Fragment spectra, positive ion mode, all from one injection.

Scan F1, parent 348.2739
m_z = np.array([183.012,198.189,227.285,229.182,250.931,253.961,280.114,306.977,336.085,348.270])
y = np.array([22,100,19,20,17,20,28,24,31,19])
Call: Composition C18H38NO5+; not identified further. A better scan would help confirm this. Some main peaks are unassigned, so the spectrum may be mixed. Retention 4.7 min.

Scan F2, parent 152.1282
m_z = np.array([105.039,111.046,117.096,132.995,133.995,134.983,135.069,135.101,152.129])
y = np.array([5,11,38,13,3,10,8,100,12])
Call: Ion C6H18NO3+, likely [M+NH4]+ of C6H14O3; structure open. A better scan would help confirm this. Estimated probability 0.92. Retention 2.4 min.
Possible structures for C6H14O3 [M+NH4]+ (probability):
  1,1'-oxydi-2-propanol, CC(O)COCC(C)O (12%)
  2-(2-Ethoxyethoxy)ethanol, CCOCCOCCO (9%)
  none of these (79%)
Peaks:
  135.101: C6H15O3+ loss of NH3
  152.129: C6H18NO3+ precursor

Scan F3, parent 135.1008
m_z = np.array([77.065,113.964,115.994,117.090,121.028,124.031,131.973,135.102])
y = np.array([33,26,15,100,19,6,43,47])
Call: Ion formula probably C6H15O3+. A better scan would help confirm this. Retention 3.1 min.

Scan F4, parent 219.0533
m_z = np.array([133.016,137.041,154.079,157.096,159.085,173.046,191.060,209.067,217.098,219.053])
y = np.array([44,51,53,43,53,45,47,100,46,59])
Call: Mass differences fit CO to 191.060, CH2O2 to 173.046. Retention 4.5 min.

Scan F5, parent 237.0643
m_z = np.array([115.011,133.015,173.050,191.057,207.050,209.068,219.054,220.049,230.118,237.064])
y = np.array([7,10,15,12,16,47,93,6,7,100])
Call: Likely metal adduct ion. Estimated probability 0.87. Retention 4.6 min.

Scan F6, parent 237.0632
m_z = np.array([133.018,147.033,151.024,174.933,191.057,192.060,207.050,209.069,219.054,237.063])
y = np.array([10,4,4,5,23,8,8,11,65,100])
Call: Likely metal adduct ion. Estimated probability 0.87. Retention 4.0 min.

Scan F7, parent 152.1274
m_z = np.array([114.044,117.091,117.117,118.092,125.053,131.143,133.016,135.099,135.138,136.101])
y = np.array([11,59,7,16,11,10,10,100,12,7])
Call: Composition C6H18NO3+; not identified further. A better scan would help confirm this. Retention 2.4 min.

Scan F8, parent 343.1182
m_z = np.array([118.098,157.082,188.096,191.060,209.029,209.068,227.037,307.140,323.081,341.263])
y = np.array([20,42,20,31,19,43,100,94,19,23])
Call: Mass differences fit HCl to 307.140. Small ions: 118.098 C4H12N3O+. Retention 4.1 min.

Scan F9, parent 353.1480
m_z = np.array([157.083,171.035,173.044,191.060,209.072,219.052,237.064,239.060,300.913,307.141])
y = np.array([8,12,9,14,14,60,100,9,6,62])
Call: Ion formula probably C20H21N2O4+. Estimated probability 0.71. Retention 4.0 min.
Peaks:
  191.060: C13H7N2+
  209.072: C13H9N2O+
  237.064: C14H9N2O2+
  307.141: C19H19N2O2+ loss of CH2O2

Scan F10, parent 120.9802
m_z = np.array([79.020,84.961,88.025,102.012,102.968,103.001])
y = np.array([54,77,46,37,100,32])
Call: Likely inorganic or metal-containing ion. A better scan would help confirm this. Estimated probability 0.71. Retention 4.4 min.

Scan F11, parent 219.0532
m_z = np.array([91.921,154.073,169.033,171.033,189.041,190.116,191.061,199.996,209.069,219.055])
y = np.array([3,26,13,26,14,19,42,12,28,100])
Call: Ion formula probably C14H7N2O+. Possibly formed in the source. Retention 3.9 min.

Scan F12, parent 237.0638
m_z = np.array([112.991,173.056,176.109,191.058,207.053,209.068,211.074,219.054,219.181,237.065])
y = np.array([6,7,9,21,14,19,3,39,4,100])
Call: Likely metal adduct ion. Estimated probability 0.87. Retention 4.8 min.

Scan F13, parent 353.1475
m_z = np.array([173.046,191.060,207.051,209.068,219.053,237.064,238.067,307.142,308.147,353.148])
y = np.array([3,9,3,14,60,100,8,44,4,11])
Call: Ion formula probably C20H21N2O4+. A better scan would help confirm this. Estimated probability 0.68. Retention 3.4 min.
Peaks:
  191.060: C13H7N2+
  237.064: C14H9N2O2+
  307.142: C19H19N2O2+ loss of CH2O2
  353.148: C20H21N2O4+ precursor

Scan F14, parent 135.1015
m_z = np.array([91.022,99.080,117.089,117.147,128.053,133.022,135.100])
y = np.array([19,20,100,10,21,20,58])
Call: Ion formula probably C6H15O3+. Estimated probability 0.87. Retention 3.2 min.
Possible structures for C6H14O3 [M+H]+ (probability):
  1,1'-oxydi-2-propanol, CC(O)COCC(C)O (7%)
  3-methylpentane-1,2,4-triol, CC(O)C(C)C(O)CO (6%)
  1-methoxy-3-methylbutane-2,3-diol, COCC(O)C(C)(C)O (in silico) (5%)
  none of these (82%)
Peaks:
  99.080: C6H11O+ loss of 2 H2O
  117.089: C6H13O2+ loss of H2O
  135.100: C6H15O3+ precursor

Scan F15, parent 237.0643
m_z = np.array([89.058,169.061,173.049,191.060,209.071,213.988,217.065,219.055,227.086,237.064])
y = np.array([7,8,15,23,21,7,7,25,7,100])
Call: Ion formula probably C14H9N2O2+. A better scan would help confirm this. Estimated probability 0.77. Retention 2.5 min.
Possible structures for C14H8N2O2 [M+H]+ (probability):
  Quinolactacide, O=C1c2c([nH]c3ccccc3c2=O)-c2cccn21 (10%)
  none of these (90%)
Peaks:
  191.060: C13H7N2+ loss of CH2O2
  209.071: C13H9N2O+ loss of CO
  237.064: C14H9N2O2+ precursor

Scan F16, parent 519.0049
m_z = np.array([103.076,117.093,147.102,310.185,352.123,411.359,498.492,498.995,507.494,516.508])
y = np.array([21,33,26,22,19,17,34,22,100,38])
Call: Mass differences fit HF to 498.995. Retention 4.8 min.

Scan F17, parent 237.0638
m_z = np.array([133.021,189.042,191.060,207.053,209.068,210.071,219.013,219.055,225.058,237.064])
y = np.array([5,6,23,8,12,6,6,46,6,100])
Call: Ion formula probably C14H9N2O2+. A better scan would help confirm this. Estimated probability 0.68. Retention 4.5 min.
Peaks:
  191.060: C13H7N2+ loss of CH2O2
  237.064: C14H9N2O2+ precursor

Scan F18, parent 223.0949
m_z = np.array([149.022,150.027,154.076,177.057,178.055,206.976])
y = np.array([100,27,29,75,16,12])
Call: Composition C12H15O4+; not identified further. A better scan would help confirm this. Some main peaks are unassigned, so the spectrum may be mixed. Retention 4.9 min.

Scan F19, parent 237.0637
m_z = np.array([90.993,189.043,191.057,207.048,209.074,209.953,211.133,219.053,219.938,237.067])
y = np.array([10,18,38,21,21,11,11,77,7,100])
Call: Likely metal adduct ion. Estimated probability 0.87. Retention 4.6 min.

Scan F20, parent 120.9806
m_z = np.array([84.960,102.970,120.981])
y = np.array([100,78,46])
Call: Likely calcium adduct ion: CaCH5O4+. A better scan would help confirm this. Estimated probability 0.79. Retention 4.2 min.

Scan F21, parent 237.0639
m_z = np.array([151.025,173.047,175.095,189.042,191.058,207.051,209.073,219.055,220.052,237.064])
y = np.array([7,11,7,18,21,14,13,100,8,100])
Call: Ion formula probably C14H9N2O2+. A better scan would help confirm this. Estimated probability 0.68. Retention 4.5 min.
Peaks:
  191.058: C13H7N2+ loss of CH2O2
  209.073: C13H9N2O+ loss of CO
  237.064: C14H9N2O2+ precursor

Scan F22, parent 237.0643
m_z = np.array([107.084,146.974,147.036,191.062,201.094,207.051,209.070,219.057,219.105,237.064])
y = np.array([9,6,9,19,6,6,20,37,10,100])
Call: Ion formula probably C14H9N2O2+. Estimated probability 0.71. Retention 4.6 min.
Peaks:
  191.062: C13H7N2+ loss of CH2O2
  209.070: C13H9N2O+ loss of CO
  237.064: C14H9N2O2+ precursor

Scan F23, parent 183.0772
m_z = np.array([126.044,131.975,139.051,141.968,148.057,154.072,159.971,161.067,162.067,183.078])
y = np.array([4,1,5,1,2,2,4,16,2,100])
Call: Likely inorganic or metal-containing ion. A better scan would help confirm this. Estimated probability 0.70. Retention 2.3 min.

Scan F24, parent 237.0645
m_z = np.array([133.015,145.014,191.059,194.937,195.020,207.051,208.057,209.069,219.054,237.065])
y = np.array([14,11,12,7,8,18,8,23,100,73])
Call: Likely metal adduct ion. A better scan would help confirm this. Estimated probability 0.85. Retention 4.9 min.

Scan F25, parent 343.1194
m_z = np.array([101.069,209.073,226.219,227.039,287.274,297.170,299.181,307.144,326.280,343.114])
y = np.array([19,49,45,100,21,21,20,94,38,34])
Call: Ranked ion formulas (unconfirmed): C19H20ClN2O2+ 0.21. Mass differences fit HCl to 307.144. Small ions: 101.069 C4H9N2O+. Retention 4.4 min.

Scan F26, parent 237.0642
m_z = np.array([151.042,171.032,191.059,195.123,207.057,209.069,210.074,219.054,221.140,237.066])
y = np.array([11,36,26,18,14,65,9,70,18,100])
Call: Likely metal adduct ion. A better scan would help confirm this. Estimated probability 0.85. Retention 5.0 min.

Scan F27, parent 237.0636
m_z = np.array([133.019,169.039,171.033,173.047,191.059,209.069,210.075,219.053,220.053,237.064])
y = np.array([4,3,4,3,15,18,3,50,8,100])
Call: Ion formula probably C14H9N2O2+. A better scan would help confirm this. Estimated probability 0.57. Retention 3.2 min.
Possible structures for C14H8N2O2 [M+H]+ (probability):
  O=c1[nH]c2cc3c4c(cccc4c2[nH]c1=O)C=C3 (15%)
  O=c1ccc2nc(O)cc3c4ccccc4n1c23 (6%)
  O=c1cccc(C#CC#Cc2cccc(=O)[nH]2)[nH]1 (5%)
  none of these (74%)
Peaks:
  191.059: C13H7N2+ loss of CH2O2
  209.069: C13H9N2O+ loss of CO
  237.064: C14H9N2O2+ precursor

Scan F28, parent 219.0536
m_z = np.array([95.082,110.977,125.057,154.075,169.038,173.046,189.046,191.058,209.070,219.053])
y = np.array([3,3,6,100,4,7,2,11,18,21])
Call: Ranked ion formulas (unconfirmed): C7H12N2O4P+ 0.15. Mass differences fit CO to 191.058. Retention 3.2 min.

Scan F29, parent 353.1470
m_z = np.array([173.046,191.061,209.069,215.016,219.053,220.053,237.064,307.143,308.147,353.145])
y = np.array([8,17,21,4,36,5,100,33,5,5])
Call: Ion formula probably C20H21N2O4+. Estimated probability 0.71. Retention 4.0 min.
Peaks:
  191.061: C13H7N2+
  209.069: C13H9N2O+
  237.064: C14H9N2O2+
  307.143: C19H19N2O2+ loss of CH2O2

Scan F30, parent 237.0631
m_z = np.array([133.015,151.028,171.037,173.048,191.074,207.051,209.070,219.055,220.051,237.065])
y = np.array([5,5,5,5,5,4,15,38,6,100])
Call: Likely metal adduct ion. Estimated probability 0.87. Retention 2.5 min.

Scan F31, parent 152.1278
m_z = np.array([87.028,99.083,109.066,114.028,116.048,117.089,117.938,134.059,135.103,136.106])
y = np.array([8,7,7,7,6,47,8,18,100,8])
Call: Ion formula probably C6H18NO3+. Another ion of the same compound would help confirm this. Estimated probability 0.84. Retention 3.2 min.
Peaks:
  135.103: C6H15O3+ loss of NH3

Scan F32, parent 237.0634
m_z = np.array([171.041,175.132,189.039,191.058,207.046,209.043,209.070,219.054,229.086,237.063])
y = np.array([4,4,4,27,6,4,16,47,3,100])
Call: Likely metal adduct ion. Estimated probability 0.87. Retention 4.0 min.

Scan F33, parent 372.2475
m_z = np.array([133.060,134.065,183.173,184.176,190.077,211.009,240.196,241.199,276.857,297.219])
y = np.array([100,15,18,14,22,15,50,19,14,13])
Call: Tentatively CCCCCCCCCCCC(=O)NCC(=O)NCC(=O)NCC(=O)O or a related isomer (C18H33N3O5, [M+H]+). A better scan would help confirm this. Estimated probability 0.69. Retention 4.9 min.
Possible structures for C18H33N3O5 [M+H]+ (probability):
  CCCCCCCCCCCC(=O)NCC(=O)NCC(=O)NCC(=O)O (69%)
  none of these (31%)
Peaks:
  133.060: C4H9N2O3+
  183.173: C12H23O+
  240.196: C14H26NO2+
  297.219: C16H29N2O3+ loss of C2H5NO2

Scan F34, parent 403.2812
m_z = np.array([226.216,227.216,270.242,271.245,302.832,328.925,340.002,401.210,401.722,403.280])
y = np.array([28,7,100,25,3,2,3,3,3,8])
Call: Ion formula probably C20H39N2O6+. Estimated probability 0.52. Retention 4.5 min.
Possible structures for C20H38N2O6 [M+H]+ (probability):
  CCCCCCCCCCCC(=O)N(CCO)CCN(CC(=O)O)CC(=O)O (43%)
  none of these (57%)
Peaks:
  226.216: C14H28NO+
  270.242: C16H32NO2+
  403.280: C20H39N2O6+ precursor

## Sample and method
Species: Homo sapiens
MS platform: maXis
Sample: material: facial skin swab; extract: ethanol-water 1:1; clinical group: healthy; method: C18 reverse phase, ESI positive, maXis
Project: Shiseido skin samples
Tags: skin, beauty products
